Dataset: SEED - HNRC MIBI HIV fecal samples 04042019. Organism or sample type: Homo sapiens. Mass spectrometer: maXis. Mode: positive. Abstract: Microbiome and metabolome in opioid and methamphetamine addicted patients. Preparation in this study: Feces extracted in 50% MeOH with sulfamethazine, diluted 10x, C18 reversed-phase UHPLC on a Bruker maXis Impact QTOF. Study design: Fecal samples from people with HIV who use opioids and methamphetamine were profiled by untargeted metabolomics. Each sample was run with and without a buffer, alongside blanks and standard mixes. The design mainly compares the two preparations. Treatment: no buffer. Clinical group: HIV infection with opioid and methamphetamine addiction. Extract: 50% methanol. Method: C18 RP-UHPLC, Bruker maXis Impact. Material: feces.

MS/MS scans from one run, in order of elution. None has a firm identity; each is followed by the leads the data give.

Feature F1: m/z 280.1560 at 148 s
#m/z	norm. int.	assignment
83.0499	3
84.0816	4
101.0600	6	C5H9O2+
120.0819	6	C8H10N+
129.1035	5
148.0772	30	C9H10NO+
180.1036	100	C10H14NO2+
181.1071	8
280.1548	43	C15H22NO4+ precursor
Tentative composition C15H22NO4+. Confidence 0.74.

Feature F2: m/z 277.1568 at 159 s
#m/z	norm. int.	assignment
84.0842	14
91.0546	14	C7H7+
103.0566	12	C8H7+
107.0516	36	C7H7O+
114.0432	6
120.0817	100	C8H10N+
130.0655	21	C9H8N+
135.0671	6
136.0769	47	C8H10NO+
146.0928	9
149.0236	6	C8H5O3+
160.0378	5
168.0861	6
171.1134	10	C8H15N2O2+
175.0840	6
189.0433	6
204.1419	12	C13H18NO+
277.1549	6	C15H21N2O3+ precursor
[M+H]+ of C15H20N2O3; a weak lead is Cyclo(Tyr-Leu), CC(C)CC1NC(=O)C(Cc2ccc(O)cc2)NC1=O or something close to it. Class: Carboxylic acids and derivatives. Confidence 0.64.
Candidates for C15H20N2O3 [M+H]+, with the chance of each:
- Cyclo(Tyr-Leu), CC(C)CC1NC(=O)C(Cc2ccc(O)cc2)NC1=O, p=48%
- CCC(C)C1NC(=O)C(Cc2ccc(O)cc2)NC1=O, p=9%
- none of these, p=43%

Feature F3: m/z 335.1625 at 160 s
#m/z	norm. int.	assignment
103.0551	5	C8H7+
120.0819	30	C8H10N+
135.0571	14	C7H7N2O+
136.0751	6
164.1073	5	C10H14NO+
235.1108	71	C12H15N2O3+
236.1209	6
272.0947	5	C15H14NO4+
335.1630	100	C17H23N2O5+ precursor
C17H23N2O5+; most likely C17H22N2O5 as [M+H]+. No structure assigned. A better scan would help confirm this. Confidence 0.75.

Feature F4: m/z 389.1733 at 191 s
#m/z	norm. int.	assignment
86.0985	11	C5H12N+
108.0848	6
116.0720	9	C5H10NO2+
118.0670	10	C8H8N+
120.0807	21	C8H10N+
136.0773	9	C8H10NO+
146.0598	7	C9H8NO+
152.0718	46	C8H10NO2+
162.0575	7	C9H8NO2+
164.0722	97	C9H10NO2+
165.0753	18
166.0881	100	C9H12NO2+
167.0920	7
261.1172	9
279.1284	12
297.1391	8
315.1413	26
316.1355	6
317.1495	6	C17H21N2O4+
329.1534	20	C18H21N2O4+
330.1547	12
387.2388	10
Tentative composition C20H25N2O6+. Confidence 0.63.

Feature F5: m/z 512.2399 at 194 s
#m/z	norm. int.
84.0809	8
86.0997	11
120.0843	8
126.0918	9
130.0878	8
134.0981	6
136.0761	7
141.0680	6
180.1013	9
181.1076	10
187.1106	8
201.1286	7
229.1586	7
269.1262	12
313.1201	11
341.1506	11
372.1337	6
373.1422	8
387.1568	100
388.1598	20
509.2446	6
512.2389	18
Fragments with one fitting formula: 84.0809 C5H10N+.

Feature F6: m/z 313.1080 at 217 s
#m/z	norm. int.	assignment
107.0521	20	C7H7O+
145.0664	9	C10H9O+
173.0597	12	C11H9O2+
179.0870	10	C14H11+
203.0863	7	C16H11+
207.0832	17	C15H11O+
210.0704	19
221.0980	31	C16H13O+
223.0741	8
225.0927	38	C15H13O2+
226.0951	9
231.0844	18	C17H11O+
239.1074	13	C16H15O2+
249.0926	55	C17H13O2+
250.0951	9
253.0876	21	C16H13O3+
259.0761	9	C18H11O2+
260.0815	8
267.1033	100	C17H15O3+
268.1087	11
277.0868	29	C18H13O3+
295.0970	23	C18H15O4+
C18H17O5+; most likely C18H16O5 as [M+H]+. No structure assigned. Confidence 0.89.

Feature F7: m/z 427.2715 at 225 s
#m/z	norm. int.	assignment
115.0881	4
117.0723	5	C9H9+
120.0821	12	C8H10N+
250.1607	100	C18H20N+
251.1641	21
268.1709	19
269.1750	4
285.1967	8
[M+H]+ of C24H34N4O3, probably CC(C)C(NC(N)=O)C(=O)NC(Cc1ccccc1)CC(O)C(N)Cc1ccccc1. Class: Carboxylic acids and derivatives. Confidence 0.73.
Candidates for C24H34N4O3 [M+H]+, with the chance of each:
- CC(C)C(NC(N)=O)C(=O)NC(Cc1ccccc1)CC(O)C(N)Cc1ccccc1, p=73%
- none of these, p=27%

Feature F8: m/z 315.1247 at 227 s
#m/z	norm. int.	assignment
92.0516	5
103.0566	4
105.0712	17	C8H9+
106.0770	4
107.0507	17	C7H7O+
123.0456	41	C7H7O2+
133.0665	100	C9H9O+
134.0685	7
145.0668	39	C10H9O+
146.0683	6
148.0781	7
149.0627	9	C9H9O2+
156.0756	4
161.0618	11	C10H9O2+
165.0561	13	C9H9O3+
166.0873	4
175.0773	6	C11H11O2+
177.0590	4
205.1017	4
264.0786	4
279.1028	8	C18H15O3+
297.1153	4
[M+H]+ of C18H18O5; a weak lead is 6-Hydroxyenterolactone, O=C1OCC(Cc2cccc(O)c2)C1Cc1cc(O)ccc1O or something close to it. Class: Furanoid lignans. Confidence 0.52.
Candidates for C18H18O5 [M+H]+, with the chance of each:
- 5-Hydroxyenterolactone, O=C1OCC(Cc2cccc(O)c2)C1Cc1cc(O)cc(O)c1, p=26%
- 4'-Hydroxyenterolactone, O=C1OCC(Cc2ccc(O)c(O)c2)C1Cc1cccc(O)c1, p=10%
- 4-Hydroxyenterolactone, O=C1OCC(Cc2cccc(O)c2)C1Cc1ccc(O)c(O)c1, p=8%
- 6'-Hydroxyenterolactone, O=C1OCC(Cc2cc(O)ccc2O)C1Cc1cccc(O)c1, p=4%
- 6-Hydroxyenterolactone, O=C1OCC(Cc2cccc(O)c2)C1Cc1cc(O)ccc1O, p=4%
- none of these, p=48%
